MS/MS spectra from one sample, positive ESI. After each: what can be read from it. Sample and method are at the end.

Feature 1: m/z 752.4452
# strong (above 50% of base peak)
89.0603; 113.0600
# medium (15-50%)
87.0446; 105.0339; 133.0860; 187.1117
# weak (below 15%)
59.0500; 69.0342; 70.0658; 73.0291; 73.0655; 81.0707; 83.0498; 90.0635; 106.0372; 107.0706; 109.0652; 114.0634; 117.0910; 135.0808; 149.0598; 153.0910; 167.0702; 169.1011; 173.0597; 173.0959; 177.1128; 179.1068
Low-mass fragments fit 113.0600 C6H9O2+, 89.0603 C4H9O2+, 87.0446 C4H7O2+, 73.0291 C3H5O2+, 69.0342 C4H5O+. Often a marker: 89.0603 (polyethylene glycol unit); isomers are possible. No confident formula. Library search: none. Elutes at 813 s.

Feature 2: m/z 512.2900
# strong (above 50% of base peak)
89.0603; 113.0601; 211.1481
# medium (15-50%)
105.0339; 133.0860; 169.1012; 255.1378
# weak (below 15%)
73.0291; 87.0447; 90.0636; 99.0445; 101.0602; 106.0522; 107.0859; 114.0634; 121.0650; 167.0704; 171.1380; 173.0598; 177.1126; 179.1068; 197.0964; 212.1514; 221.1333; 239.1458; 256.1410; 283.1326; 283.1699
Low-mass fragments fit 113.0601 C6H9O2+, 89.0603 C4H9O2+, 87.0447 C4H7O2+, 73.0291 C3H5O2+. Often a marker: 89.0603 (polyethylene glycol unit); isomers are possible. No confident formula. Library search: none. Elutes at 817 s.

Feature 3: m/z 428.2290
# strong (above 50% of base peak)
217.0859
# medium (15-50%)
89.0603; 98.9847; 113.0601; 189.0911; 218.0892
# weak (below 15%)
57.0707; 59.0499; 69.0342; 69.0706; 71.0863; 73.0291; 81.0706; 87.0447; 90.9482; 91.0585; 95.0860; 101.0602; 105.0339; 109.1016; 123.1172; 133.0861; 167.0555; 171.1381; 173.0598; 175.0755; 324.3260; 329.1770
Low-mass fragments fit 133.0861 C6H13O3+, 113.0601 C6H9O2+, 101.0602 C5H9O2+, 89.0603 C4H9O2+, 87.0447 C4H7O2+, 81.0706 C6H9+, 73.0291 C3H5O2+, 59.0499 C3H7O+, 57.0707 C4H9+. Often a marker: 89.0603 (polyethylene glycol unit); isomers are possible. No confident formula. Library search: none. Elutes at 811 s.

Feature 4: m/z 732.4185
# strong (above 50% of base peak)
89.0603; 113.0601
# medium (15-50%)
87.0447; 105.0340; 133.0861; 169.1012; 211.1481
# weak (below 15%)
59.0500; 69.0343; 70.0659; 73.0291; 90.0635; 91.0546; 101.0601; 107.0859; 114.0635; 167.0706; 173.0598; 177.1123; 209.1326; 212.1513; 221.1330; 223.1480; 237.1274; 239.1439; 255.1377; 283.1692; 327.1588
Low-mass fragments fit 113.0601 C6H9O2+, 89.0603 C4H9O2+, 87.0447 C4H7O2+, 73.0291 C3H5O2+, 69.0343 C4H5O+, 59.0500 C3H7O+. Often a marker: 89.0603 (polyethylene glycol unit); isomers are possible. No confident formula. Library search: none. Elutes at 811 s.

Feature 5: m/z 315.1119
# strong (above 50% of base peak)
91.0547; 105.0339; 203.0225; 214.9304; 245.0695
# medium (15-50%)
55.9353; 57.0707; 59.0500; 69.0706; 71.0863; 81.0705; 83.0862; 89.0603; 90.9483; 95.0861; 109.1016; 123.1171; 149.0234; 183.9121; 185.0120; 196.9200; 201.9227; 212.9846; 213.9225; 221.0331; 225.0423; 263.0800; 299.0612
Low-mass fragments fit 123.1171 C9H15+, 109.1016 C8H13+, 95.0861 C7H11+, 91.0547 C7H7+, 89.0603 C4H9O2+, 83.0862 C6H11+, 81.0705 C6H9+, 71.0863 C5H11+, 69.0706 C5H9+, 59.0500 C3H7O+, 57.0707 C4H9+. Often a marker: 91.0547 (benzyl or tropylium), 89.0603 (polyethylene glycol unit); isomers are possible. No confident formula. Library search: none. Elutes at 819 s.

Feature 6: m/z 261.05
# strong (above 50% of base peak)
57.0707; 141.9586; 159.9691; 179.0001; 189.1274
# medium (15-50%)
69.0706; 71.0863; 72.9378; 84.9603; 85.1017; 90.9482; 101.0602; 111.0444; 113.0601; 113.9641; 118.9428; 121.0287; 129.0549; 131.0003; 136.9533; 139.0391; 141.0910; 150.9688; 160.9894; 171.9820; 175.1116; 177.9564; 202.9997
Low-mass fragments fit 129.0549 C6H9O3+, 113.0601 C6H9O2+, 111.0444 C6H7O2+, 57.0707 C4H9+. No confident formula. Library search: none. Elutes at 811 s.

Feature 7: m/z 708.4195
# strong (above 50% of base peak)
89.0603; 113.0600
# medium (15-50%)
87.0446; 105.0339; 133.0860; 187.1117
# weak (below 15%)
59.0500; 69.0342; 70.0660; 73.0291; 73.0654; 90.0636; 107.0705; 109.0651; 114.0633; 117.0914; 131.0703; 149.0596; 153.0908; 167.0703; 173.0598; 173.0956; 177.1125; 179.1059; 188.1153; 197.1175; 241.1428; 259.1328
Low-mass fragments fit 113.0600 C6H9O2+, 89.0603 C4H9O2+, 87.0446 C4H7O2+, 73.0291 C3H5O2+, 69.0342 C4H5O+, 59.0500 C3H7O+. Often a marker: 89.0603 (polyethylene glycol unit); isomers are possible. No confident formula. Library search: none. Elutes at 809 s.

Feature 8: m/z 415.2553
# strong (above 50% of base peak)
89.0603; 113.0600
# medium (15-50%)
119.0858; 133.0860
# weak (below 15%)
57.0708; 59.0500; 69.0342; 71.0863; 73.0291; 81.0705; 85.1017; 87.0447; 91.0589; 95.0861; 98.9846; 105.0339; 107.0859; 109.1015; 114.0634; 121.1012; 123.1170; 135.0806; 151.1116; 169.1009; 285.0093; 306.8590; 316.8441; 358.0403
Low-mass fragments fit 123.1170 C9H15+, 119.0858 C9H11+, 113.0600 C6H9O2+, 109.1015 C8H13+, 107.0859 C8H11+, 95.0861 C7H11+, 89.0603 C4H9O2+, 87.0447 C4H7O2+, 85.1017 C6H13+, 81.0705 C6H9+, 73.0291 C3H5O2+, 71.0863 C5H11+, 69.0342 C4H5O+, 59.0500 C3H7O+. Often a marker: 89.0603 (polyethylene glycol unit); isomers are possible. No confident formula. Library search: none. Elutes at 818 s.

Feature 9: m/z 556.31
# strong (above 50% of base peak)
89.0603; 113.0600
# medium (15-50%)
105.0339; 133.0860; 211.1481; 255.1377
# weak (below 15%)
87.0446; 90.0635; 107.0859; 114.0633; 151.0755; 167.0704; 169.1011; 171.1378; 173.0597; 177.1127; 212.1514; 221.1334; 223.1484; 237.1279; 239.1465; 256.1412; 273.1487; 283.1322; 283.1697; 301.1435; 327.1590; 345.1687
Low-mass fragments fit 113.0600 C6H9O2+, 89.0603 C4H9O2+, 87.0446 C4H7O2+. Often a marker: 89.0603 (polyethylene glycol unit); isomers are possible. No confident formula. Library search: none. Elutes at 820 s.

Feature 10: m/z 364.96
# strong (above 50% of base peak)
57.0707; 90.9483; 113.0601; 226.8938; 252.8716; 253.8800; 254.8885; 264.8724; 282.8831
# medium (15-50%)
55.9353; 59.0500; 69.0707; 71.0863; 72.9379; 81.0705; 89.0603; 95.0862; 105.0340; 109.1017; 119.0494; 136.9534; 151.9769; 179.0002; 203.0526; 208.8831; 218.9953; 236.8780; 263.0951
Low-mass fragments fit 113.0601 C6H9O2+, 109.1017 C8H13+, 95.0862 C7H11+, 89.0603 C4H9O2+, 81.0705 C6H9+, 71.0863 C5H11+, 69.0707 C5H9+, 59.0500 C3H7O+, 57.0707 C4H9+. Often a marker: 89.0603 (polyethylene glycol unit); isomers are possible. No confident formula. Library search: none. Elutes at 813 s.

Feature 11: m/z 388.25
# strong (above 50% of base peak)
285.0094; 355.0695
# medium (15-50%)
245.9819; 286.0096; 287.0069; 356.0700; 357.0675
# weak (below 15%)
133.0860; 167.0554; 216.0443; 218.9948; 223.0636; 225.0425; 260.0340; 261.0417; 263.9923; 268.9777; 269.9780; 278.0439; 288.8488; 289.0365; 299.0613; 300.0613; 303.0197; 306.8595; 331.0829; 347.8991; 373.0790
Reads as siloxane background ion. Confidence 0.95. Elutes at 816 s.

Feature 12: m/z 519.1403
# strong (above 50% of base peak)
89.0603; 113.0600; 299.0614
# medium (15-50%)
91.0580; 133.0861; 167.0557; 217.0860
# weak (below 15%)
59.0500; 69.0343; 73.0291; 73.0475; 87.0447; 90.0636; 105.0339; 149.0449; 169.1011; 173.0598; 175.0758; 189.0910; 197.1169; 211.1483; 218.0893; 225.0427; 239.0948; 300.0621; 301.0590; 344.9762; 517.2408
Reads as metal adduct ion. Confidence 0.79. Elutes at 820 s.

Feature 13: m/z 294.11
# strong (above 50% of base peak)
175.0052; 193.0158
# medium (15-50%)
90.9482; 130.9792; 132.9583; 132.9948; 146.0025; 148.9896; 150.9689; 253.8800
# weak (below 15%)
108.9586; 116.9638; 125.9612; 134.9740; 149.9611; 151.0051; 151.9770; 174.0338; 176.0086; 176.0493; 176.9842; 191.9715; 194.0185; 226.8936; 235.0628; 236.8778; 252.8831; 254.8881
Reads as iron adduct ion (FeC9H24N3O4+). Confidence 0.73. Elutes at 821 s.

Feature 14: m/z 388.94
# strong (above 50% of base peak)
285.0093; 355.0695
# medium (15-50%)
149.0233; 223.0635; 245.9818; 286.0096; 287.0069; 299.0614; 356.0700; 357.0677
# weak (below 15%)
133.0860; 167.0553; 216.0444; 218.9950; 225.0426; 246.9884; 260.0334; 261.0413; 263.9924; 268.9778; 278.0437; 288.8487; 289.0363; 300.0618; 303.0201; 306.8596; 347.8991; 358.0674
Reads as siloxane background ion. Confidence 0.95. Elutes at 819 s.

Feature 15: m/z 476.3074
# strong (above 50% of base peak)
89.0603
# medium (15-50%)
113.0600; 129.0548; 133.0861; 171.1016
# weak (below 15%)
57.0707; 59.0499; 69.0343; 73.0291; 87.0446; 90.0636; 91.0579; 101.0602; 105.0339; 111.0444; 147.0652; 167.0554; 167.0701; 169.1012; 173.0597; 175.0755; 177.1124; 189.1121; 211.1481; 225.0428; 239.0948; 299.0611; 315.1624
Low-mass fragments fit 133.0861 C6H13O3+, 129.0548 C6H9O3+, 113.0600 C6H9O2+, 89.0603 C4H9O2+, 87.0446 C4H7O2+, 73.0291 C3H5O2+. Often a marker: 133.0861 (polyethylene glycol unit), 89.0603 (polyethylene glycol unit); isomers are possible. No confident formula. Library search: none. Elutes at 816 s.

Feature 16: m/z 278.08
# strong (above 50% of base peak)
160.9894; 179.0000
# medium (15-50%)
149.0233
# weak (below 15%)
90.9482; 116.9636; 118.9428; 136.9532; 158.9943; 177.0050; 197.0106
Reads as metal adduct ion. Confidence 0.59. Elutes at 813 s.

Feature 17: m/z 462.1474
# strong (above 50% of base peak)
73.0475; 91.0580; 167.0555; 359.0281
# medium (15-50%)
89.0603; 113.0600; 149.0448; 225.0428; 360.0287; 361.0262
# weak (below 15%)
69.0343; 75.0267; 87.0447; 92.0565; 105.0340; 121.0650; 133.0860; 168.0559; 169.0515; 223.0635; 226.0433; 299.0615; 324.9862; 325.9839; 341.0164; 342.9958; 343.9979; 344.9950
Reads as siloxane background ion. Confidence 0.95. Elutes at 816 s.

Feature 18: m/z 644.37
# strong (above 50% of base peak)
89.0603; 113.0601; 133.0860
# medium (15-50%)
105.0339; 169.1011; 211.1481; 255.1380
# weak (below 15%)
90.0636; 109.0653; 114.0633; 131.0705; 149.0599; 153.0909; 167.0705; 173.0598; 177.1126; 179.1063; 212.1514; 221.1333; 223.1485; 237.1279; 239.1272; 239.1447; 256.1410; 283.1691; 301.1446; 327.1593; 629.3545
Low-mass fragments fit 113.0601 C6H9O2+, 89.0603 C4H9O2+. Often a marker: 89.0603 (polyethylene glycol unit); isomers are possible. No confident formula. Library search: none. Elutes at 810 s.

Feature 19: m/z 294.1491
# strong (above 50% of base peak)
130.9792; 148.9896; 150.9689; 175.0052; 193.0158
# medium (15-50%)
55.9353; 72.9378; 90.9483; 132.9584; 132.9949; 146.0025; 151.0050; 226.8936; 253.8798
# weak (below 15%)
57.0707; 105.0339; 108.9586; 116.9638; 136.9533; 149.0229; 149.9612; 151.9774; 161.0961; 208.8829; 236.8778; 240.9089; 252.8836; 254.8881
Low-mass fragments fit 57.0707 C4H9+. No confident formula. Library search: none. Elutes at 819 s.

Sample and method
Organism: Theonella swinhoei
Instrument: Q Exactive
Preparation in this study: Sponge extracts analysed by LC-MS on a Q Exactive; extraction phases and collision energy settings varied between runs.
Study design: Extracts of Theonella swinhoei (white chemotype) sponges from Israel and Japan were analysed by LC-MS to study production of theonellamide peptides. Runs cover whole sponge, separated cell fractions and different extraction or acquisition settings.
Title: Theonella swinhoei (white chemotype)
Accession: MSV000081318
